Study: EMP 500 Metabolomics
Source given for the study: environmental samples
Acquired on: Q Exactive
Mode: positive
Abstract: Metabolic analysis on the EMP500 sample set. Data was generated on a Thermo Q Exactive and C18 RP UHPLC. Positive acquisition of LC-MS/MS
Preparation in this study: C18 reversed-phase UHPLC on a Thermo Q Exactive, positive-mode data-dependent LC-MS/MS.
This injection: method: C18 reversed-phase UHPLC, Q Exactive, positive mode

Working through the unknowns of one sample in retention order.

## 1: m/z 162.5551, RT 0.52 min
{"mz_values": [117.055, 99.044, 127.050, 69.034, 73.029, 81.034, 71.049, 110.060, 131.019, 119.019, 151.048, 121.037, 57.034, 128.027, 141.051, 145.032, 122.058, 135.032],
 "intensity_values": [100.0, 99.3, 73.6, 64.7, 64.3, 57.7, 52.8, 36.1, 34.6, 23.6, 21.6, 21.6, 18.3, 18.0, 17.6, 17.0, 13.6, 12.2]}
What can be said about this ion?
No annotation.

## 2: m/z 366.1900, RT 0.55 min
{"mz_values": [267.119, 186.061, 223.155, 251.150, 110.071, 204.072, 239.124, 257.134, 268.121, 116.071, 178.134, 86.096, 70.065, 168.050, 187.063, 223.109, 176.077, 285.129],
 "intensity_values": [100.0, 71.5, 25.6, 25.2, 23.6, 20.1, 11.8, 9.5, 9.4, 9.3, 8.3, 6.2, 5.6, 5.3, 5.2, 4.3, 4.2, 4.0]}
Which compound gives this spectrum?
By mass alone: 116.071 C5H10NO2+, 110.071 C5H8N3+, 86.096 C5H12N+, 70.065 C4H8N+.

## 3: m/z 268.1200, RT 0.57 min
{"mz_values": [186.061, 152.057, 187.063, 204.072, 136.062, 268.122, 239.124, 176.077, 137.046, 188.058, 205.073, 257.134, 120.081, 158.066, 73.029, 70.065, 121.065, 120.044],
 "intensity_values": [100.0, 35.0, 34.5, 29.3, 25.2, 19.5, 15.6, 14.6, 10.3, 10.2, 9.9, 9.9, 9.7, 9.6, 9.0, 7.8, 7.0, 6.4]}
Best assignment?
By mass alone: 137.046 C5H5N4O+, 136.062 C5H6N5+, 121.065 C8H9O+, 120.081 C8H10N+, 73.029 C3H5O2+, 70.065 C4H8N+.

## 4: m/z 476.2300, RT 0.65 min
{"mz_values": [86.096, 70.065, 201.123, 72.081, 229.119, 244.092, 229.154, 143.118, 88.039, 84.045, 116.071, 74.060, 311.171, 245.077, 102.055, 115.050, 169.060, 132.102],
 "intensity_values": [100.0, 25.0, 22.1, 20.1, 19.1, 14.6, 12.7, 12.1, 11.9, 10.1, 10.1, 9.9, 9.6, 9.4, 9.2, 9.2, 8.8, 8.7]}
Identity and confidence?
By mass alone: 169.060 C7H9N2O3+, 143.118 C7H15N2O+, 132.102 C6H14NO2+, 116.071 C5H10NO2+, 115.050 C4H7N2O2+, 102.055 C4H8NO2+, 88.039 C3H6NO2+, 86.096 C5H12N+, 84.045 C4H6NO+, 74.060 C3H8NO+, 72.081 C4H10N+, 70.065 C4H8N+.

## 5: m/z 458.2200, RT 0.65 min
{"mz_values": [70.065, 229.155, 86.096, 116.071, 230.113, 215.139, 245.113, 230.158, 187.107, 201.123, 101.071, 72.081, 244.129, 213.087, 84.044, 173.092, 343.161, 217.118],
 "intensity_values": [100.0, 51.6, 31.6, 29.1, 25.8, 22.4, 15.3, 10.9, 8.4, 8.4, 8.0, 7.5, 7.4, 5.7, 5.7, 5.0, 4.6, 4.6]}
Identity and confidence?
By mass alone: 173.092 C7H13N2O3+, 116.071 C5H10NO2+, 101.071 C4H9N2O+, 86.096 C5H12N+, 84.044 C4H6NO+, 72.081 C4H10N+, 70.065 C4H8N+.

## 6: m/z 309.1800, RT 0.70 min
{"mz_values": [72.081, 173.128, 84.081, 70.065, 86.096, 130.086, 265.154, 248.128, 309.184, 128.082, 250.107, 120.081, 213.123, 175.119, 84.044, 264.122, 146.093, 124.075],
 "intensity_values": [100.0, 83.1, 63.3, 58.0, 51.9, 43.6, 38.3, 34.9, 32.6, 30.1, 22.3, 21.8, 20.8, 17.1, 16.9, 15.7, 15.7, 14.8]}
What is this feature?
Composition C16H25N2O4+; not identified further. A better scan would help confirm this. Confidence 0.91.
Peak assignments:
  309.184 = C16H25N2O4+ (precursor)
  265.154 = C14H21N2O3+
  264.122 = C14H18NO4+
  250.107 = C13H16NO4+
  248.128 = C14H18NO3+
  213.123 = C10H17N2O3+
  173.128 = C8H17N2O2+
  130.086 = C6H12NO2+
  124.075 = C7H10NO+
  120.081 = C8H10N+
  86.096 = C5H12N+
  84.081 = C5H10N+
  84.044 = C4H6NO+
  72.081 = C4H10N+
  70.065 = C4H8N+

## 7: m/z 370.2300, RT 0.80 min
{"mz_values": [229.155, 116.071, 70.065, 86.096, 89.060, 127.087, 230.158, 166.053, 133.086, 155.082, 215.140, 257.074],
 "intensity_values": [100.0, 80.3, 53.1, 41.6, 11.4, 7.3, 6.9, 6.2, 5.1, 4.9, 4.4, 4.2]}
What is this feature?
By mass alone: 127.087 C6H11N2O+, 116.071 C5H10NO2+, 89.060 C4H9O2+, 86.096 C5H12N+, 70.065 C4H8N+.

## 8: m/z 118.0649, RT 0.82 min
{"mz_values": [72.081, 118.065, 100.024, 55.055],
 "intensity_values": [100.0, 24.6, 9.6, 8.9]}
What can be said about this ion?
Composition C8H8N+; not identified further. Some main peaks are unassigned, so the spectrum may be mixed.

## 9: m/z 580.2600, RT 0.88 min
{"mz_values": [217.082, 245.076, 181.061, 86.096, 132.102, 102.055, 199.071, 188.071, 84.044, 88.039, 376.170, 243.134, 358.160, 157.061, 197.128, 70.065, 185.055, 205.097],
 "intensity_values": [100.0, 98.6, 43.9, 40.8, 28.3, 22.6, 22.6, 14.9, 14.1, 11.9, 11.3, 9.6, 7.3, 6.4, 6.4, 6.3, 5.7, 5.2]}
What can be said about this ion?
By mass alone: 157.061 C6H9N2O3+, 132.102 C6H14NO2+, 102.055 C4H8NO2+, 88.039 C3H6NO2+, 86.096 C5H12N+, 84.044 C4H6NO+, 70.065 C4H8N+.

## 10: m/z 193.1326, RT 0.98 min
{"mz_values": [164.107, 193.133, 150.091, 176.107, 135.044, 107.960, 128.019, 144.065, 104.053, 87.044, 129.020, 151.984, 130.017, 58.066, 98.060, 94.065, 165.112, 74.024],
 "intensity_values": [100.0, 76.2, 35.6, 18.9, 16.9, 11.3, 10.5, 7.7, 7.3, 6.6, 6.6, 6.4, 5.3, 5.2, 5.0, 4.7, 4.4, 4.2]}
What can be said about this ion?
Composition C11H17N2O+; not identified further. A better scan would help confirm this. Confidence 0.96.
Peak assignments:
  193.133 = C11H17N2O+ (precursor)
  176.107 = C11H14NO+
  164.107 = C10H14NO+
  150.091 = C9H12NO+
  98.060 = C5H8NO+
  94.065 = C6H8N+
  58.066 = C3H8N+

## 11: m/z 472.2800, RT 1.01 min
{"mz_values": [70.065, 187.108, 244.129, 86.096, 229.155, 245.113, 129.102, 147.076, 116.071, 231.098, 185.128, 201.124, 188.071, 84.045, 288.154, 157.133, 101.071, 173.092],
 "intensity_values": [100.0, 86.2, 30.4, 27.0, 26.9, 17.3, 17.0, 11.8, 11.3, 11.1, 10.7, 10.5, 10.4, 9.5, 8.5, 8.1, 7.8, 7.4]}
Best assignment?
By mass alone: 173.092 C7H13N2O3+, 157.133 C8H17N2O+, 147.076 C5H11N2O3+, 129.102 C6H13N2O+, 116.071 C5H10NO2+, 101.071 C4H9N2O+, 86.096 C5H12N+, 84.045 C4H6NO+, 70.065 C4H8N+. Candidate ion formulas, none certain: C26H38N3O5+ (100% of fragment height).

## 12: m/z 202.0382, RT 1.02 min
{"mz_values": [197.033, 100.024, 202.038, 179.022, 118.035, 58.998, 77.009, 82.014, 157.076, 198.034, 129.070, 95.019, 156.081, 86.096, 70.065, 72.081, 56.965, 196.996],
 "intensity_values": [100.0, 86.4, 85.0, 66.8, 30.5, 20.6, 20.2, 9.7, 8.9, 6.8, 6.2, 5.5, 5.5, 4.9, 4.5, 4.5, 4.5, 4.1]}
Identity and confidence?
Unassigned.

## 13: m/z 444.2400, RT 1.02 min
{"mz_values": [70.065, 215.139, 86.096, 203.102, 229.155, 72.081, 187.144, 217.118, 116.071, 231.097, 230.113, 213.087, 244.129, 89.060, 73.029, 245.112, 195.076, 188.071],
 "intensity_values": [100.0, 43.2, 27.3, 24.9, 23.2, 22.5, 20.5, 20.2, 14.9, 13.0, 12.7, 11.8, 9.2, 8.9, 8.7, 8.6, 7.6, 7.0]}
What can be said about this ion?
By mass alone: 116.071 C5H10NO2+, 89.060 C4H9O2+, 86.096 C5H12N+, 73.029 C3H5O2+, 72.081 C4H10N+, 70.065 C4H8N+.

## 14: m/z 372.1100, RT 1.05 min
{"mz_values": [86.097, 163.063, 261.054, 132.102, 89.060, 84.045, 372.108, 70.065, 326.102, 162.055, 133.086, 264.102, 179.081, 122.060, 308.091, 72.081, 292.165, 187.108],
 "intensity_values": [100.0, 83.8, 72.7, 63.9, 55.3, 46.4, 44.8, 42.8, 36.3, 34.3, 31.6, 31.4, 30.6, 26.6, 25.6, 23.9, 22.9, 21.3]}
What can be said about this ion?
By mass alone: 133.086 C6H13O3+, 132.102 C6H14NO2+, 122.060 C7H8NO+, 89.060 C4H9O2+, 86.097 C5H12N+, 84.045 C4H6NO+, 72.081 C4H10N+, 70.065 C4H8N+. Candidate ion formulas, none certain: C18H19N3O4P+ (91% of fragment height).

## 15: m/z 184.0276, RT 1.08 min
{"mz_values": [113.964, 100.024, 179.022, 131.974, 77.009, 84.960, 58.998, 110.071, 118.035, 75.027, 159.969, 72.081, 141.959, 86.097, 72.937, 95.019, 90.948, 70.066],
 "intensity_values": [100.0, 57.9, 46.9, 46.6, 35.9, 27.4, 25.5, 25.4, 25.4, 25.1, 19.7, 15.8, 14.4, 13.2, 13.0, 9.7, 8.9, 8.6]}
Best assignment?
Not annotated.

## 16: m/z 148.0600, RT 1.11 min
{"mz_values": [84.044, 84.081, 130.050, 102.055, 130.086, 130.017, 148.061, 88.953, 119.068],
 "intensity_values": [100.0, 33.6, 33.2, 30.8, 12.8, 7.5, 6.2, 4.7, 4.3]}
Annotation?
Likely glutamic acid, NC(CCC(=O)O)C(=O)O or a close isomer (C5H9NO4, [M+H]+). Class: Carboxylic acids and derivatives. Confidence 0.72.
Chance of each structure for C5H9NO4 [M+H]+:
  glutamic acid, NC(CCC(=O)O)C(=O)O (0.48)
  not listed (0.52)
Peak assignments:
  148.061 = C5H10NO4+ (precursor)
  130.050 = C5H8NO3+
  102.055 = C4H8NO2+
  84.044 = C4H6NO+

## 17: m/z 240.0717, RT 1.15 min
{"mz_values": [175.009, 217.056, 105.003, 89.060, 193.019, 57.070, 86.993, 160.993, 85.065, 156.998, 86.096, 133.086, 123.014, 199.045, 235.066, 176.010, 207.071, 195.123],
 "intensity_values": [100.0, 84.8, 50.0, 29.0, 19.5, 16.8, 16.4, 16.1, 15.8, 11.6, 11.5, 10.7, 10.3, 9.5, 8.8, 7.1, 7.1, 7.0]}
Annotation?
Unknown.

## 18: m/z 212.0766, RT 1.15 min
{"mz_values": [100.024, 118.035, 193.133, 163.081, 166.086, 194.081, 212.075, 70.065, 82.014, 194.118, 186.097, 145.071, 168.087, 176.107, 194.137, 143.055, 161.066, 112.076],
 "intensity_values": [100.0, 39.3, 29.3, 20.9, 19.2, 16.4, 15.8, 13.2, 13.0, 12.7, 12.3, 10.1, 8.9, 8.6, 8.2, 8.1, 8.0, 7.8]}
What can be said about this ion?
No confident match or formula.

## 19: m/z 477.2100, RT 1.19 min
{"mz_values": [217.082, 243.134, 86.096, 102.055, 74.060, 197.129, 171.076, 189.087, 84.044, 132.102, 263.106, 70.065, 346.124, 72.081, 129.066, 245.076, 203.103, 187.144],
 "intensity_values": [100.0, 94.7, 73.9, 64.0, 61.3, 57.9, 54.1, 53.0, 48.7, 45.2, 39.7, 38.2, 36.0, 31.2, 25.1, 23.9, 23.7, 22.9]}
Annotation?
By mass alone: 171.076 C7H11N2O3+, 132.102 C6H14NO2+, 129.066 C5H9N2O2+, 102.055 C4H8NO2+, 86.096 C5H12N+, 84.044 C4H6NO+, 74.060 C3H8NO+, 72.081 C4H10N+, 70.065 C4H8N+.

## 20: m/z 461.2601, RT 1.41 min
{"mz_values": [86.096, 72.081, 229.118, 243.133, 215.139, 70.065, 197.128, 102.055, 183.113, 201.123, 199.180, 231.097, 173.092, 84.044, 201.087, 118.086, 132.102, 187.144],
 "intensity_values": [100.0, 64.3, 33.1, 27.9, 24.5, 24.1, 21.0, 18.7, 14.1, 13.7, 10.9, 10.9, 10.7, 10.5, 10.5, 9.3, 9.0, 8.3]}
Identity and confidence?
C20H37N4O8+; most likely C20H36N4O8 as [M+H]+. No structure assigned. Confidence 0.90.
Peak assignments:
  243.133 = C11H19N2O4+
  231.097 = C9H15N2O5+
  229.118 = C10H17N2O4+
  215.139 = C10H19N2O3+
  201.123 = C9H17N2O3+
  201.087 = C8H13N2O4+
  199.180 = C11H23N2O+
  197.128 = C10H17N2O2+
  187.144 = C9H19N2O2+
  183.113 = C9H15N2O2+
  173.092 = C7H13N2O3+
  132.102 = C6H14NO2+
  118.086 = C5H12NO2+
  102.055 = C4H8NO2+
  86.096 = C5H12N+
  84.044 = C4H6NO+
  72.081 = C4H10N+
  70.065 = C4H8N+

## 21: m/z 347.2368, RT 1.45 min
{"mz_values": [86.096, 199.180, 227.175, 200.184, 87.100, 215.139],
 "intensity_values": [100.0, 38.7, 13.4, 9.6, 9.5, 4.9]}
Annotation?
C16H32N3O5+; most likely C16H31N3O5 as [M+H]+. No structure assigned. The selected precursor is its M+1 isotope peak. Confidence 0.75.

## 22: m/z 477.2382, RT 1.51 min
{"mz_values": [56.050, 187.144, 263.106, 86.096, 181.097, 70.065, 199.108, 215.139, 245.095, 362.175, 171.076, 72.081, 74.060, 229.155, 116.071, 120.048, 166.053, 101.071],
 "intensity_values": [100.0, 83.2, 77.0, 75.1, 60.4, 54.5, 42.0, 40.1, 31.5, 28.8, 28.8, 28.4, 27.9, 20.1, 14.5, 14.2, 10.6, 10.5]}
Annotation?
By mass alone: 171.076 C7H11N2O3+, 116.071 C5H10NO2+, 101.071 C4H9N2O+, 86.096 C5H12N+, 74.060 C3H8NO+, 72.081 C4H10N+, 70.065 C4H8N+, 56.050 C3H6N+. Candidate ion formulas, none certain: C28H33N2O5+ (94% of fragment height).

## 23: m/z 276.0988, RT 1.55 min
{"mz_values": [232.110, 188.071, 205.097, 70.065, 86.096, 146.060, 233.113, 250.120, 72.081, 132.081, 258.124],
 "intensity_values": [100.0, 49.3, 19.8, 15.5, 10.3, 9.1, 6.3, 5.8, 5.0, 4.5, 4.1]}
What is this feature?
Tentative composition C13H14N3O4+. A better scan would help confirm this.

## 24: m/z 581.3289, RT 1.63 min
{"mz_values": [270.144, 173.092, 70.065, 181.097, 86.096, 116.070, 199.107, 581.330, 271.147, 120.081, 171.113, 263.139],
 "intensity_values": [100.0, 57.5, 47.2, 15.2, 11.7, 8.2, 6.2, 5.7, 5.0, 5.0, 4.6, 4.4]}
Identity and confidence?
Tentative composition C27H45N6O8+. The call may need more than this one scan. Confidence 0.67.
Peak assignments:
  581.330 = C27H45N6O8+ (precursor)
  270.144 = C12H20N3O4+
  263.139 = C14H19N2O3+
  199.107 = C9H15N2O3+
  181.097 = C9H13N2O2+
  173.092 = C7H13N2O3+
  171.113 = C8H15N2O2+
  120.081 = C8H10N+
  116.070 = C5H10NO2+
  86.096 = C5H12N+
  70.065 = C4H8N+

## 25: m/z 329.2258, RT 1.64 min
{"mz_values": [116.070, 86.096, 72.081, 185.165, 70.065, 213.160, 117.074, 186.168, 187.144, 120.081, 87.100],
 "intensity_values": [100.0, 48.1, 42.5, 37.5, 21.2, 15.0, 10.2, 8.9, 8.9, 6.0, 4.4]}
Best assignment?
Tentative composition C16H30N3O4+. The selected precursor is its M+1 isotope peak. Confidence 0.69.
